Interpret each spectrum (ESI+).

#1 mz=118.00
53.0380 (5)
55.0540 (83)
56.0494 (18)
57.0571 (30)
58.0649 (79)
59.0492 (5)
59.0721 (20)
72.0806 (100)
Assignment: Reads as inorganic or metal-containing ion. This scan alone may not settle the call. (p = 0.78). RT 1.2 min.

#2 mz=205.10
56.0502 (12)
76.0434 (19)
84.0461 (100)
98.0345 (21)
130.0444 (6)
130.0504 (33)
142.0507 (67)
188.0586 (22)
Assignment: Reads as inorganic or metal-containing ion. This scan alone may not settle the call. (p = 0.78). RT 1.2 min.

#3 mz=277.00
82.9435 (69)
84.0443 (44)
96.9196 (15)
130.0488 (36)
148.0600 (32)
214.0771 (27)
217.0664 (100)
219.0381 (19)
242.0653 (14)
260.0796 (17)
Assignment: Reads as inorganic or metal-containing ion. This scan alone may not settle the call. (p = 0.78). RT 1.2 min.

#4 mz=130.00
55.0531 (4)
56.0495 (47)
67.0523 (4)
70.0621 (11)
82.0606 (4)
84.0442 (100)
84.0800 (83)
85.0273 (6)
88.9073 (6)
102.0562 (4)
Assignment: Reads as inorganic or metal-containing ion. This scan alone may not settle the call. (p = 0.78). RT 1.2 min.

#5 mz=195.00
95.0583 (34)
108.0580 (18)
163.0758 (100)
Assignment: Reads as inorganic or metal-containing ion. This scan alone may not settle the call. (p = 0.78). RT 1.2 min.

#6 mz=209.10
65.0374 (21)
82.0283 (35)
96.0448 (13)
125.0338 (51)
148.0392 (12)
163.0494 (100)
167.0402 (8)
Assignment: Reads as inorganic or metal-containing ion. This scan alone may not settle the call. (p = 0.78). RT 1.2 min.

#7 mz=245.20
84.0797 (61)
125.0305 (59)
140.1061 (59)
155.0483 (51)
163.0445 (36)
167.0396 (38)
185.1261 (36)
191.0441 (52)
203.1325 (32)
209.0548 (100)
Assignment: Reads as inorganic or metal-containing ion. This scan alone may not settle the call. (p = 0.78). RT 1.2 min.

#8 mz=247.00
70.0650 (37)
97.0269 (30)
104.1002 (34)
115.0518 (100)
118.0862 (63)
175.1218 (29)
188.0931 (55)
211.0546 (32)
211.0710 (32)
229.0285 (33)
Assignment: Reads as inorganic or metal-containing ion. This scan alone may not settle the call. (p = 0.78). RT 1.2 min.

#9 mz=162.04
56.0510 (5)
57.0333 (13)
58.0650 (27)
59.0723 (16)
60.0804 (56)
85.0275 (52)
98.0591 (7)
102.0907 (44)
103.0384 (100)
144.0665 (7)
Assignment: No confident match or formula. RT 1.2 min.

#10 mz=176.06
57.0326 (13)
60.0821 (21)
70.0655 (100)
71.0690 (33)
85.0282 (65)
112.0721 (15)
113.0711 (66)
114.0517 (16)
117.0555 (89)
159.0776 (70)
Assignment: Reads as inorganic or metal-containing ion. This scan alone may not settle the call. (p = 0.78). RT 1.2 min.

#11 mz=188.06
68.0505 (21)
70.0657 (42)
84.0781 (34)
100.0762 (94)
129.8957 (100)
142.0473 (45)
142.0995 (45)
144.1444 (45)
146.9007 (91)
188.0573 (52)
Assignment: Reads as inorganic or metal-containing ion. This scan alone may not settle the call. (p = 0.78). RT 1.2 min.

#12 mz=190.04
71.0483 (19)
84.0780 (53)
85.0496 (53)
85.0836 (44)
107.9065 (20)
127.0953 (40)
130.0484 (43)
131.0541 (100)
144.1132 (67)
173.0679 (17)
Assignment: Reads as inorganic or metal-containing ion. This scan alone may not settle the call. (p = 0.78). RT 1.2 min.

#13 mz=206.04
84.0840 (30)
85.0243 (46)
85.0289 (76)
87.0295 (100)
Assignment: Reads as inorganic or metal-containing ion. This scan alone may not settle the call. (p = 0.78). RT 1.2 min.

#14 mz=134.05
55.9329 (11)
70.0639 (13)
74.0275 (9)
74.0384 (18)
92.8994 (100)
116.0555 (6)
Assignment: Reads as inorganic or metal-containing ion. This scan alone may not settle the call. (p = 0.78). RT 1.2 min.

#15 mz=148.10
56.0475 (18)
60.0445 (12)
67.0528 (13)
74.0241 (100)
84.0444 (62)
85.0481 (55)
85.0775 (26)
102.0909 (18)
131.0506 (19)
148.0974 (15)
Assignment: Reads as inorganic or metal-containing ion. This scan alone may not settle the call. (p = 0.78). RT 1.2 min.

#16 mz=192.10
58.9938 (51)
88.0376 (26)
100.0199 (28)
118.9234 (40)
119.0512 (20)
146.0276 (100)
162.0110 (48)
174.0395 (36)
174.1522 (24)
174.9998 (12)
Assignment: Reads as inorganic or metal-containing ion. This scan alone may not settle the call. (p = 0.78). RT 1.2 min.

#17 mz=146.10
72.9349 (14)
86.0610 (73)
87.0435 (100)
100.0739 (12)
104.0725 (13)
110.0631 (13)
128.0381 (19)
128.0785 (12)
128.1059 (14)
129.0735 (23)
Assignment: Reads as inorganic or metal-containing ion. This scan alone may not settle the call. (p = 0.78). RT 1.2 min.

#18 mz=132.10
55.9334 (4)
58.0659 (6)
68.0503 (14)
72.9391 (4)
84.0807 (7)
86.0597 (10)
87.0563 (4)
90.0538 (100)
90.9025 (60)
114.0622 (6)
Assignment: No confident match or formula. RT 1.2 min.

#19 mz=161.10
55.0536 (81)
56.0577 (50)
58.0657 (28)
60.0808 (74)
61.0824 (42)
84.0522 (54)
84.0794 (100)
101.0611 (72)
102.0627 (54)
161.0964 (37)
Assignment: Reads as inorganic or metal-containing ion. This scan alone may not settle the call. (p = 0.78). RT 1.3 min.

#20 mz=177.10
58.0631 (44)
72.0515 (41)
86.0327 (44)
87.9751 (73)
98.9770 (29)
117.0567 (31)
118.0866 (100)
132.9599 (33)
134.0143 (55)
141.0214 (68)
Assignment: Reads as inorganic or metal-containing ion. This scan alone may not settle the call. (p = 0.78). RT 1.3 min.

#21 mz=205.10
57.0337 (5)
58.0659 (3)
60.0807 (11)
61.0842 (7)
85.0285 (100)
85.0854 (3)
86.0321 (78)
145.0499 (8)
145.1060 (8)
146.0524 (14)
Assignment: Reads as inorganic or metal-containing ion. This scan alone may not settle the call. (p = 0.78). RT 1.3 min.

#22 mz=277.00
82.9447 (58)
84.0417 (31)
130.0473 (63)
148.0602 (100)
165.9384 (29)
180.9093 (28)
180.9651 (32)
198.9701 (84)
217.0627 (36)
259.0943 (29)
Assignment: Reads as inorganic or metal-containing ion. This scan alone may not settle the call. (p = 0.78). RT 1.3 min.

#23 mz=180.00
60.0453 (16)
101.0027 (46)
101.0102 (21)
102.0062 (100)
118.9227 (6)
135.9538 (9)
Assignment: Reads as inorganic or metal-containing ion. This scan alone may not settle the call. (p = 0.78). RT 1.3 min.

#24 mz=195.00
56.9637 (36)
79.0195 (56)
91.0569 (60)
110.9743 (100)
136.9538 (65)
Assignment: Reads as inorganic or metal-containing ion. This scan alone may not settle the call. (p = 0.78). RT 1.3 min.

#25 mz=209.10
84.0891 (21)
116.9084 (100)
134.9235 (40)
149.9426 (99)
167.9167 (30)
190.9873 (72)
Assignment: Reads as inorganic or metal-containing ion. This scan alone may not settle the call. (p = 0.78). RT 1.3 min.

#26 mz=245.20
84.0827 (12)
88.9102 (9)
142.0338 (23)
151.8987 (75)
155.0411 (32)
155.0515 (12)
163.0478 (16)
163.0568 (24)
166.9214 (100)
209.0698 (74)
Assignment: Reads as inorganic or metal-containing ion. This scan alone may not settle the call. (p = 0.78). RT 1.3 min.

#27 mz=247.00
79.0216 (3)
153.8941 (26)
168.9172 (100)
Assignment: Reads as inorganic or metal-containing ion. (p = 0.80). RT 1.3 min.

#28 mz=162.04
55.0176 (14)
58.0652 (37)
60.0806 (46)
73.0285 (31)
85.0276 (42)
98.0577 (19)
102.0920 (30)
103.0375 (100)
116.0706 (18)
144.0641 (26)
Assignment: No annotation. RT 1.3 min.

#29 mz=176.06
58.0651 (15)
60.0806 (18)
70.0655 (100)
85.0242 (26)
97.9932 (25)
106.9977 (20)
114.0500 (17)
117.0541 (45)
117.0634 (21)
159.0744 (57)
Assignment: Reads as inorganic or metal-containing ion. This scan alone may not settle the call. (p = 0.78). RT 1.3 min.

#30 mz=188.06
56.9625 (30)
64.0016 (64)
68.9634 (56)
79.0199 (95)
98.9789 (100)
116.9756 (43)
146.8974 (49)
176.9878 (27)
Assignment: Reads as inorganic or metal-containing ion. This scan alone may not settle the call. (p = 0.78). RT 1.3 min.

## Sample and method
Organism: Mus musculus
Instrument: ABI Sciex 5600 TripleTOF
Sample: material: serum; genotype: wild type; treatment: untreated control; chromatography: Reversed phase; ACQUITY UPLC BEH C18 (100 x 2.1mm,1.7um)
Title: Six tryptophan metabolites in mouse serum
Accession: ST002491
